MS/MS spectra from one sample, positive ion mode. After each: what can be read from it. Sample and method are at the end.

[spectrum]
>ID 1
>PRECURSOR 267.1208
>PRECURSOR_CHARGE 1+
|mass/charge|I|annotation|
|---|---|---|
|97.065|72|C6H9O+|
|99.044|160|C5H7O2+|
|101.060|89|C5H9O2+|
|107.085|91|C8H11+|
|109.065|74|C7H9O+|
|111.080|115|C7H11O+|
|121.101|81|C9H13+|
|123.080|160|C8H11O+|
|125.060|125|C7H9O2+|
|125.096|68|C8H13O+|
|149.096|154|C10H13O+|
|163.112|68|C11H15O+|
|167.107|143|C10H15O2+|
|171.117|66||
|173.096|67|C12H13O+ (H7NaO4 lost)|
|189.127|170||
|191.106|216|C12H15O2+ (H5NaO3 lost)|
|207.138|138||
|209.117|571|C12H17O3+ (H3NaO2 lost)|
|231.138|133||
|249.148|324||
|267.120|1000|precursor|
Result: Ion C12H20NaO5+, likely [M+Na]+ of C12H20O5; structure open. Estimated probability 0.87. RT 139 s.

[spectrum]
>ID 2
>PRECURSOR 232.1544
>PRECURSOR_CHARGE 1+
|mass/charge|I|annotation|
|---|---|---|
|83.086|112|C6H11+|
|84.095|44||
|97.921|42||
|100.112|131|C6H14N+|
|104.070|150|C4H10NO2+|
|111.081|46|C7H11O+|
|112.112|53|C7H14N+|
|119.086|70|C9H11+|
|125.082|43||
|155.106|70|C9H15O2+ (C2H7NO2 lost)|
|172.120|74||
|173.117|1000|C9H17O3+ (C2H5NO lost)|
|174.100|56||
|179.107|54|C11H15O2+ (2 H2O + NH3 lost)|
|196.116|43||
|204.159|572|C10H22NO3+ (CO lost)|
|214.123|109||
Result: Ion formula C11H22NO4+; adduct and structure open. A better scan would help confirm this. Estimated probability 0.92. RT 139 s.

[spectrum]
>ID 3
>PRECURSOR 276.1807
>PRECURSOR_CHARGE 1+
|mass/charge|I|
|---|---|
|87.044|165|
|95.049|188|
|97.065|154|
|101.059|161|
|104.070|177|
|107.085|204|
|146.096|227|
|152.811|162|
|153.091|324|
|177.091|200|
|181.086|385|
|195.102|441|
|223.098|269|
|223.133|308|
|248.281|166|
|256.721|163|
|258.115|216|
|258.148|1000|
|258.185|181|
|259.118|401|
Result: Best ion formula, uncertain: C13H26NO5+. A better scan would help confirm this. RT 138 s.

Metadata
Organism listed for the study: Homo sapiens
Mass spectrometer: Q Exactive
Preparation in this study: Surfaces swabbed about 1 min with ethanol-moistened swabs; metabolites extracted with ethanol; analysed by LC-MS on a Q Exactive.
Setting: house
Extract: ethanol
Material: surface swab
Project: Homechem LCMS data
